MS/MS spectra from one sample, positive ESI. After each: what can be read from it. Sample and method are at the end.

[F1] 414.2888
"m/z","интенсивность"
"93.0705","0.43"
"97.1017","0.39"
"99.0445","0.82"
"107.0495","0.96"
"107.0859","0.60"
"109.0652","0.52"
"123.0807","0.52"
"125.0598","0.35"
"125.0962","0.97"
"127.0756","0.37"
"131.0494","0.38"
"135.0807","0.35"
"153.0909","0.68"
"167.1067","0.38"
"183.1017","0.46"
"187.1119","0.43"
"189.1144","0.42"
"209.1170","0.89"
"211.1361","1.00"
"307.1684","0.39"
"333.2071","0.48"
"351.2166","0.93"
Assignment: Fragments with one fitting formula: 135.0807 C9H11O+, 127.0756 C7H11O2+, 125.0962 C8H13O+, 125.0598 C7H9O2+, 123.0807 C8H11O+, 109.0652 C7H9O+, 107.0859 C8H11+, 107.0495 C7H7O+, 99.0445 C5H7O2+, 97.1017 C7H13+, 93.0705 C7H9+. Retention 3.3 min.

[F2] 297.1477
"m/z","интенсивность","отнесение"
"91.0547","0.20","C7H7+"
"93.0704","0.16","C7H9+"
"95.0496","0.17","C6H7O+"
"95.0860","0.20","C7H11+"
"99.0445","0.40","C5H7O2+"
"107.0495","1.00","C7H7O+"
"107.0870","0.17",""
"109.0651","0.43","C7H9O+"
"111.0444","0.20","C6H7O2+"
"111.0806","0.28","C7H11O+"
"117.0703","0.20","C9H9+"
"119.0494","0.18","C8H7O+"
"120.0576","0.17","C8H8O+•"
"121.0653","0.21","C8H9O+"
"129.0700","0.16","C10H9+"
"133.0648","0.62","C9H9O+"
"135.0441","0.68","C8H7O2+"
"137.0597","0.98","C8H9O2+"
"144.0936","0.21","C11H12+•"
"225.0908","0.73","C15H13O2+ (C4H8O lost)"
"279.1370","0.50","C19H19O2+ (H2O lost)"
"297.1480","0.70","C19H21O3+ precursor"
Assignment: Likely formula C19H20O3 ([M+H]+, ion C19H21O3+). This scan alone may not settle the call. Retention 3.3 min.
Ranked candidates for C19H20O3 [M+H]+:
- Platyphyllenone, O=C(C=CCCc1ccc(O)cc1)CCc1ccc(O)cc1 0.16
- other 0.84

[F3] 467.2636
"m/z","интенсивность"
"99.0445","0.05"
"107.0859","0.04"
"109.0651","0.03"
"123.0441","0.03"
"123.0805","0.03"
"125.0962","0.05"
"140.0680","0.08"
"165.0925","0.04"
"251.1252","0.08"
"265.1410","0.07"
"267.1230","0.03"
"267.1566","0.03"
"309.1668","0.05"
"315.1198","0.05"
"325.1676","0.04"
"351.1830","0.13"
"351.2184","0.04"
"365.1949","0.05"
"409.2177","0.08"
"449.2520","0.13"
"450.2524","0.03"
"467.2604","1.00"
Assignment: Ion formula probably C23H40NaO8+. This scan alone may not settle the call. Retention 3.3 min.

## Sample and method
Listed for the study as a whole: Homo sapiens, environmental samples
Acquired on: Orbitrap (Q-Exactive)
Preparation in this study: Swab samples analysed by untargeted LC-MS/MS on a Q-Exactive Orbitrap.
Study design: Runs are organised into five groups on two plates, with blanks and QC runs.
Material: swab
